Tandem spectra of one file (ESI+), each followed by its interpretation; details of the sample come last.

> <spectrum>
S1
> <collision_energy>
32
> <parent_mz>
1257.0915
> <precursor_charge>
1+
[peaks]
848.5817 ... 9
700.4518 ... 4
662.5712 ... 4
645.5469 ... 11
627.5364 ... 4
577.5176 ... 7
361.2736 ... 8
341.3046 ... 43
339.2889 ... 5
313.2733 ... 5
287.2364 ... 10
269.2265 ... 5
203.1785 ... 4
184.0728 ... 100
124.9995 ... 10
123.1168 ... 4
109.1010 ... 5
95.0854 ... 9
By mass alone: 109.1010 C8H13+, 95.0854 C7H11+. Formula: undetermined. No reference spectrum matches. Retention 9.1 min.

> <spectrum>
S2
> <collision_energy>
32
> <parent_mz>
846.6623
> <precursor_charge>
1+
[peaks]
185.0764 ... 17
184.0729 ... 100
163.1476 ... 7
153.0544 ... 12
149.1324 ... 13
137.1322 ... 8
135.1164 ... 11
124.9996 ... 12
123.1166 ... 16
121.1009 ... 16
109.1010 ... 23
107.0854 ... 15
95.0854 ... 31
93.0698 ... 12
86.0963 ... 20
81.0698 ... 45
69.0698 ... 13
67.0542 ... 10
By mass alone: 163.1476 C12H19+, 149.1324 C11H17+, 137.1322 C10H17+, 135.1164 C10H15+, 109.1010 C8H13+, 107.0854 C8H11+, 95.0854 C7H11+, 93.0698 C7H9+, 86.0963 C5H12N+, 81.0698 C6H9+, 69.0698 C5H9+, 67.0542 C5H7+. Formula: undetermined. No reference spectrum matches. Retention 9.3 min.

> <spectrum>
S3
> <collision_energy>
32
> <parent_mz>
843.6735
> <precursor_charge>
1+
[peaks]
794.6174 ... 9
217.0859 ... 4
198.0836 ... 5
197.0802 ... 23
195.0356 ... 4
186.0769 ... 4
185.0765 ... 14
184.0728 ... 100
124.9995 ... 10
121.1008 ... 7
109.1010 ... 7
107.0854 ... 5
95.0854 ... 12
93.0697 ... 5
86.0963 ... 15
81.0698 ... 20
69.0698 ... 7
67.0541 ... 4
By mass alone: 109.1010 C8H13+, 107.0854 C8H11+, 95.0854 C7H11+, 93.0697 C7H9+, 86.0963 C5H12N+, 81.0698 C6H9+, 69.0698 C5H9+. Formula: undetermined. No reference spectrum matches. Retention 9.4 min.

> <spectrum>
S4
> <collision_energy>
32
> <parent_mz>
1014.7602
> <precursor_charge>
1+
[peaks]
696.5076 ... 54 "C47H68O4+•"
695.5042 ... 24 "C47H67O4+"
670.4917 ... 100 "C45H66O4+•"
669.4882 ... 52 "C45H65O4+"
159.1166 ... 21 "C12H15+"
145.1009 ... 27 "C11H13+"
133.1008 ... 24 "C10H13+"
131.0853 ... 53 "C10H11+"
129.0697 ... 24 "C10H9+"
119.0853 ... 37 "C9H11+"
117.0697 ... 44 "C9H9+"
107.0854 ... 24 "C8H11+"
105.0698 ... 48 "C8H9+"
95.0854 ... 36 "C7H11+"
93.0698 ... 51 "C7H9+"
91.0541 ... 93 "C7H7+"
81.0698 ... 42 "C6H9+"
79.0541 ... 61 "C6H7+"
Tentative composition C67H100NO6+. Retention 9.4 min.

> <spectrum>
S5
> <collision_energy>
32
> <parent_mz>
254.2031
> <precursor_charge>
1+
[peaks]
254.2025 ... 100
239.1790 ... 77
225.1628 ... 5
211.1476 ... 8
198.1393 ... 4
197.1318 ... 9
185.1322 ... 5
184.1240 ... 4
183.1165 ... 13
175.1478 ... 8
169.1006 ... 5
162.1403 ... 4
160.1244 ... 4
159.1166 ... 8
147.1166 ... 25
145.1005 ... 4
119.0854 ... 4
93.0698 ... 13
Formula: undetermined. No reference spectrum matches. Retention 9.6 min.

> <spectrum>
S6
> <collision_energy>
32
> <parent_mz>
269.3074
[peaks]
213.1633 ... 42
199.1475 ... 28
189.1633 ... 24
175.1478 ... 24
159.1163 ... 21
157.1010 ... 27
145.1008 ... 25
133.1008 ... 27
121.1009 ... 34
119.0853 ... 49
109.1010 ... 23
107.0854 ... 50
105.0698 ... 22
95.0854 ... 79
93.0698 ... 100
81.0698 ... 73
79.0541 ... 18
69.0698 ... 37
By mass alone: 69.0698 C5H9+. Formula: undetermined. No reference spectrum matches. The spectrum may be mixed. Retention 9.6 min.

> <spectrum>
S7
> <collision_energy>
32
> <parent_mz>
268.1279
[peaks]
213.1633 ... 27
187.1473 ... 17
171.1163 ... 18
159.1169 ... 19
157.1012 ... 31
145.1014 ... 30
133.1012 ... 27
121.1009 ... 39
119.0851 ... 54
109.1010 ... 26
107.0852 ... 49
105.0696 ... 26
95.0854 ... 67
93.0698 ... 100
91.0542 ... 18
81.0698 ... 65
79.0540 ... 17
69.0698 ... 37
By mass alone: 109.1010 C8H13+, 107.0852 C8H11+, 105.0696 C8H9+, 95.0854 C7H11+, 93.0698 C7H9+, 91.0542 C7H7+, 81.0698 C6H9+, 79.0540 C6H7+, 69.0698 C5H9+. Formula: undetermined. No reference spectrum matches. Retention 9.6 min.

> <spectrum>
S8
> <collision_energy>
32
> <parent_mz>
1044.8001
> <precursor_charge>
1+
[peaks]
1044.8009 ... 31 "C67H107NNaO6+ precursor"
699.5353 ... 100
695.5043 ... 16
310.3102 ... 18 "C20H40NO+"
145.1010 ... 14 "C11H13+"
133.1009 ... 17 "C10H13+"
131.0852 ... 24 "C10H11+"
129.0696 ... 12 "C10H9+"
121.1010 ... 12
119.0853 ... 23 "C9H11+"
117.0697 ... 19 "C9H9+"
107.0854 ... 14 "C8H11+"
105.0698 ... 28 "C8H9+"
95.0854 ... 21 "C7H11+"
93.0698 ... 27 "C7H9+"
91.0541 ... 55 "C7H7+"
81.0698 ... 27 "C6H9+"
79.0541 ... 29 "C6H7+"
Tentative composition C67H107NNaO6+. Another ion of the same compound would help confirm this. Retention 9.6 min.

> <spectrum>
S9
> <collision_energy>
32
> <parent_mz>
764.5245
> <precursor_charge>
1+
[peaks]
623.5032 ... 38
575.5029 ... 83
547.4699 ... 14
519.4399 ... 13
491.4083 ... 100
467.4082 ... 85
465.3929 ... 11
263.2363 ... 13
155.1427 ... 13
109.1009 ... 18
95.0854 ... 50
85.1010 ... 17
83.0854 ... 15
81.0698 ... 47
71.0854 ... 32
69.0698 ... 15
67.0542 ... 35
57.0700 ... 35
Losses from the precursor: C2H8NO4P to 623.5032. By mass alone: 109.1009 C8H13+, 95.0854 C7H11+, 85.1010 C6H13+, 83.0854 C6H11+, 81.0698 C6H9+, 71.0854 C5H11+, 69.0698 C5H9+, 67.0542 C5H7+, 57.0700 C4H9+. Formula: undetermined. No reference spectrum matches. The spectrum may be mixed. Retention 9.7 min.

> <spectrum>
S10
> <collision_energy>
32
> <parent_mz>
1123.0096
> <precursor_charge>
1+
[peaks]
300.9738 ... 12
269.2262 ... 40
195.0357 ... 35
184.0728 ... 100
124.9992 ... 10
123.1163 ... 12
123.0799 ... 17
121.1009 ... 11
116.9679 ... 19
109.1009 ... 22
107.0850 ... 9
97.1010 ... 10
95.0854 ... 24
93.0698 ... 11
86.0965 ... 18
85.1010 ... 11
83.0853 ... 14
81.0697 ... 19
By mass alone: 109.1009 C8H13+, 107.0850 C8H11+, 97.1010 C7H13+, 95.0854 C7H11+, 93.0698 C7H9+, 86.0965 C5H12N+, 85.1010 C6H13+, 83.0853 C6H11+, 81.0697 C6H9+. Formula: undetermined. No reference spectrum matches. Retention 9.8 min.

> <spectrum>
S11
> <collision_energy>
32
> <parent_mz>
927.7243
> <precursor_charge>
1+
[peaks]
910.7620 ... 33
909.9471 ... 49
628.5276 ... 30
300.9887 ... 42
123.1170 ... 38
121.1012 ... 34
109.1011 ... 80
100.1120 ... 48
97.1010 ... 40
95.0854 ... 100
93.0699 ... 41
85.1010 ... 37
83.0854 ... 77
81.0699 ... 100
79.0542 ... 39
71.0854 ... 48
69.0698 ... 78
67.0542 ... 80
By mass alone: 109.1011 C8H13+, 100.1120 C6H14N+, 97.1010 C7H13+, 95.0854 C7H11+, 93.0699 C7H9+, 85.1010 C6H13+, 83.0854 C6H11+, 81.0699 C6H9+, 79.0542 C6H7+, 71.0854 C5H11+, 69.0698 C5H9+, 67.0542 C5H7+. Formula: undetermined. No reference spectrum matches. Retention 9.9 min.

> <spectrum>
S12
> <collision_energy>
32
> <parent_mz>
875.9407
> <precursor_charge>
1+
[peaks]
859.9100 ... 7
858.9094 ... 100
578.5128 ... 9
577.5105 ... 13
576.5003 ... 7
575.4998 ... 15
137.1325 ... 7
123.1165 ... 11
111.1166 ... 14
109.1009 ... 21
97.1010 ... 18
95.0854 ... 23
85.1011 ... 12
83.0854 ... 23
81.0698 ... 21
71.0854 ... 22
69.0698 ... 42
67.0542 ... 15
Losses from the precursor: NH3 to 858.9094. By mass alone: 137.1325 C10H17+, 111.1166 C8H15+, 109.1009 C8H13+, 97.1010 C7H13+, 95.0854 C7H11+, 85.1011 C6H13+, 83.0854 C6H11+, 81.0698 C6H9+, 71.0854 C5H11+, 69.0698 C5H9+, 67.0542 C5H7+. Formula: undetermined. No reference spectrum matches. Retention 9.9 min.

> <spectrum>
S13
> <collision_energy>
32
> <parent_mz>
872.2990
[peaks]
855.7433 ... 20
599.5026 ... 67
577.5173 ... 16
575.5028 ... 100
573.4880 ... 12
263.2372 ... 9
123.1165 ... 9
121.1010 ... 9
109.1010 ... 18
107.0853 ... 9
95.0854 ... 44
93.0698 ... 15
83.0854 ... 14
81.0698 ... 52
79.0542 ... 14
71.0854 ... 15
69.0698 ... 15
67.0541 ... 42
By mass alone: 109.1010 C8H13+, 107.0853 C8H11+, 95.0854 C7H11+, 93.0698 C7H9+, 83.0854 C6H11+, 81.0698 C6H9+, 79.0542 C6H7+, 71.0854 C5H11+, 69.0698 C5H9+, 67.0541 C5H7+. Formula: undetermined. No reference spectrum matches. The spectrum may be mixed. Retention 10.0 min.

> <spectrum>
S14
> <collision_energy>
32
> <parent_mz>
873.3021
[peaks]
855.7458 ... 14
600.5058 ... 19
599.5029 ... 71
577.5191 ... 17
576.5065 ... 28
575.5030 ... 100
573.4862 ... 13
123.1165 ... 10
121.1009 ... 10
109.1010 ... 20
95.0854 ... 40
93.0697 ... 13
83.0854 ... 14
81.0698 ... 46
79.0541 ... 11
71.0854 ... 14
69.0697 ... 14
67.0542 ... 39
By mass alone: 109.1010 C8H13+, 95.0854 C7H11+, 93.0697 C7H9+, 83.0854 C6H11+, 81.0698 C6H9+, 79.0541 C6H7+, 71.0854 C5H11+, 69.0697 C5H9+, 67.0542 C5H7+. Formula: undetermined. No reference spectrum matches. The spectrum may be mixed. Retention 10.0 min.

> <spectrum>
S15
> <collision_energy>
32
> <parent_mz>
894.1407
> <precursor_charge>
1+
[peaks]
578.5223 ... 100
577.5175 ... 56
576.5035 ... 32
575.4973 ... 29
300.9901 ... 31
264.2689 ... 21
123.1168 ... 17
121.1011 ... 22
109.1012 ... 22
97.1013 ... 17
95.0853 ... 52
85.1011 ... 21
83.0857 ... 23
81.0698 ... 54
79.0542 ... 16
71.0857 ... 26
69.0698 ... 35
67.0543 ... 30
By mass alone: 109.1012 C8H13+, 97.1013 C7H13+, 95.0853 C7H11+, 85.1011 C6H13+, 83.0857 C6H11+, 81.0698 C6H9+, 79.0542 C6H7+, 71.0857 C5H11+, 69.0698 C5H9+, 67.0543 C5H7+. Formula: undetermined. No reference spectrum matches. Retention 10.1 min.

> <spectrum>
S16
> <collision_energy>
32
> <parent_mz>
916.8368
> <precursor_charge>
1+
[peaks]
916.8320 ... 49 "C58H110NO6+ precursor"
899.9562 ... 100
619.5545 ... 29 "C39H73NO4+•"
618.5503 ... 40
617.5451 ... 43
616.5365 ... 27
603.5255 ... 26
602.5253 ... 27 "C39H70O4+•"
123.1168 ... 24
109.1011 ... 46 "C8H13+"
97.1011 ... 37 "C7H13+"
95.0855 ... 65 "C7H11+"
85.1013 ... 24 "C6H13+"
83.0854 ... 43 "C6H11+"
81.0698 ... 57 "C6H9+"
71.0854 ... 25 "C5H11+"
69.0698 ... 68 "C5H9+"
67.0542 ... 46 "C5H7+"
Ion formula C58H110NO6+; adduct and structure open. Retention 10.1 min.

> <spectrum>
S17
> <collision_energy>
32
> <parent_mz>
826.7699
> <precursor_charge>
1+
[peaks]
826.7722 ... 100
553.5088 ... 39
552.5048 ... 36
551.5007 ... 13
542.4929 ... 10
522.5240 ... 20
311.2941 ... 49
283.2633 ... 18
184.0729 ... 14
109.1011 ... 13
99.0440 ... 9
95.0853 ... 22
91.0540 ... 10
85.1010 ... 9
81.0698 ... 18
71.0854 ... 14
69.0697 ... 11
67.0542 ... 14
By mass alone: 109.1011 C8H13+, 95.0853 C7H11+, 91.0540 C7H7+, 85.1010 C6H13+, 81.0698 C6H9+, 71.0854 C5H11+, 69.0697 C5H9+, 67.0542 C5H7+. Formula: undetermined. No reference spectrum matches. Retention 10.2 min.

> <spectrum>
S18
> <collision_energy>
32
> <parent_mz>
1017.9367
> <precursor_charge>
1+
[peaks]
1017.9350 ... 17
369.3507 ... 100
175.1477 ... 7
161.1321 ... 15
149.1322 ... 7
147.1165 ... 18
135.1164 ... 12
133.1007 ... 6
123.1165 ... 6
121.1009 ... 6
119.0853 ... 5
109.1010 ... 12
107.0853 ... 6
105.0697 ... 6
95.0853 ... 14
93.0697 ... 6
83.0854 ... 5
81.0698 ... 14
By mass alone: 161.1321 C12H17+, 149.1322 C11H17+, 147.1165 C11H15+, 135.1164 C10H15+, 133.1007 C10H13+, 119.0853 C9H11+, 109.1010 C8H13+, 107.0853 C8H11+, 105.0697 C8H9+, 95.0853 C7H11+, 93.0697 C7H9+, 83.0854 C6H11+, 81.0698 C6H9+. Formula: undetermined. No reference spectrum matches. Retention 10.3 min.

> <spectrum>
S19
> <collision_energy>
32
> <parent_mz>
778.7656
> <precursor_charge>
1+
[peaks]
778.7653 ... 100 "C50H100NO4+ precursor"
523.5275 ... 2
522.5232 ... 20 "C34H68NO2+"
494.4918 ... 13 "C32H64NO2+"
311.2941 ... 44 "C20H39O2+"
283.2628 ... 68 "C18H35O2+"
256.2628 ... 2
109.1010 ... 2
97.1010 ... 2
95.0854 ... 4 "C7H11+"
85.1010 ... 5 "C6H13+"
83.0854 ... 4 "C6H11+"
81.0698 ... 3 "C6H9+"
71.0854 ... 8 "C5H11+"
69.0697 ... 4 "C5H9+"
67.0542 ... 2
57.0700 ... 12 "C4H9+"
55.0543 ... 2
Tentative composition C50H100NO4+. Retention 10.3 min.

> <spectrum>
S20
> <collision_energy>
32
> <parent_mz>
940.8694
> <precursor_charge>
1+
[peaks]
923.8423 ... 26 "C61H111O5+ (loss of NH3)"
645.6193 ... 19 "C43H81O3+"
643.6027 ... 100 "C43H79O3+"
641.5870 ... 35 "C43H77O3+"
599.5038 ... 18 "C39H67O4+"
595.5927 ... 18
594.5893 ... 20
591.5706 ... 30 "C39H75O3+"
563.5383 ... 18 "C37H71O3+"
109.1010 ... 17 "C8H13+"
97.1011 ... 35 "C7H13+"
95.0854 ... 30 "C7H11+"
85.1011 ... 37 "C6H13+"
83.0854 ... 40 "C6H11+"
81.0698 ... 31 "C6H9+"
71.0855 ... 56 "C5H11+"
69.0698 ... 49 "C5H9+"
67.0542 ... 23 "C5H7+"
C61H114NO5+; most likely C61H110O5 as [M+NH4]+. No structure assigned. Retention 10.4 min.

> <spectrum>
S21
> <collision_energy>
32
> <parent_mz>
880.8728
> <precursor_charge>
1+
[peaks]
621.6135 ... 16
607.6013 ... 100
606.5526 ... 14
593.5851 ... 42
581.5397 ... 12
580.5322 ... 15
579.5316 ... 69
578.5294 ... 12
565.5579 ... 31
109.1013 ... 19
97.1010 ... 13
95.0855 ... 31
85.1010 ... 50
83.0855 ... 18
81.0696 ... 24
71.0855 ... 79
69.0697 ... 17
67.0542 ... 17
By mass alone: 109.1013 C8H13+, 97.1010 C7H13+, 95.0855 C7H11+, 85.1010 C6H13+, 83.0855 C6H11+, 81.0696 C6H9+, 71.0855 C5H11+, 69.0697 C5H9+, 67.0542 C5H7+. Formula: undetermined. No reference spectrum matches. Retention 10.7 min.

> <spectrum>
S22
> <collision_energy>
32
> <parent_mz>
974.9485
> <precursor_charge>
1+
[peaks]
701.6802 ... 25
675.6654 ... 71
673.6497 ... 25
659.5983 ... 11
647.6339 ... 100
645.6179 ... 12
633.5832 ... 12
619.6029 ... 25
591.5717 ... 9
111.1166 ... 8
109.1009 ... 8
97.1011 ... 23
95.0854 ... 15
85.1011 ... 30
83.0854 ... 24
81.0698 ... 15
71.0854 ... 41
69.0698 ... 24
By mass alone: 111.1166 C8H15+, 109.1009 C8H13+, 97.1011 C7H13+, 95.0854 C7H11+, 85.1011 C6H13+, 83.0854 C6H11+, 81.0698 C6H9+, 71.0854 C5H11+, 69.0698 C5H9+. Formula: undetermined. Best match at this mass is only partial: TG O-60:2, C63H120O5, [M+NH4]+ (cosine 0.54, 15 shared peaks). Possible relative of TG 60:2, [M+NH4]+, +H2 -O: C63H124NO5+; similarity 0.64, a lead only. Retention 10.8 min.

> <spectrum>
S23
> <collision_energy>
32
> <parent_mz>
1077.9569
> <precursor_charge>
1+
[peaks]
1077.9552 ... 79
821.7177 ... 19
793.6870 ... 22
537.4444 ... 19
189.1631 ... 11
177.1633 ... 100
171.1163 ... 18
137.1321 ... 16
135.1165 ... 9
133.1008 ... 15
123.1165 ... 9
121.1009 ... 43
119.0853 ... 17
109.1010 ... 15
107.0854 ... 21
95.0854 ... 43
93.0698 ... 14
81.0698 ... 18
By mass alone: 171.1163 C13H15+, 137.1321 C10H17+, 135.1165 C10H15+, 133.1008 C10H13+, 119.0853 C9H11+, 109.1010 C8H13+, 107.0854 C8H11+, 95.0854 C7H11+, 93.0698 C7H9+, 81.0698 C6H9+. Formula: undetermined. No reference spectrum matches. Retention 10.8 min.

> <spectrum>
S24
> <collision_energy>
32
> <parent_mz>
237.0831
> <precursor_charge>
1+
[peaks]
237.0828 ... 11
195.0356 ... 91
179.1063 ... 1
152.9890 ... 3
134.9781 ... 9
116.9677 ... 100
Likely calcium adduct ion: CaC8H21O3S+. Retention 11.1 min.

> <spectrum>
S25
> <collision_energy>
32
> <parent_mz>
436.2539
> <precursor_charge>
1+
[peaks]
436.2512 ... 44 "C20H38NO9+ precursor"
157.0856 ... 27 "C8H13O3+"
123.0803 ... 46
115.0751 ... 25 "C6H11O2+"
113.0595 ... 48 "C6H9O2+"
111.0801 ... 35 "C7H11O+"
109.1011 ... 20 "C8H13+"
101.0597 ... 39 "C5H9O2+"
99.0439 ... 100 "C5H7O2+"
97.0647 ... 91 "C6H9O+"
95.0854 ... 31 "C7H11+"
71.0490 ... 28 "C4H7O+"
69.0699 ... 35 "C5H9+"
67.0542 ... 19 "C5H7+"
60.0808 ... 36
59.0493 ... 30 "C3H7O+"
57.0335 ... 22 "C3H5O+"
55.0544 ... 22 "C4H7+"
Tentative composition C20H38NO9+. Retention 12.0 min.

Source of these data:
Source: Mus musculus
Instrument: Thermo Q Exactive HF hybrid Orbitrap
Material: liver
Medium: standard chow diet
Data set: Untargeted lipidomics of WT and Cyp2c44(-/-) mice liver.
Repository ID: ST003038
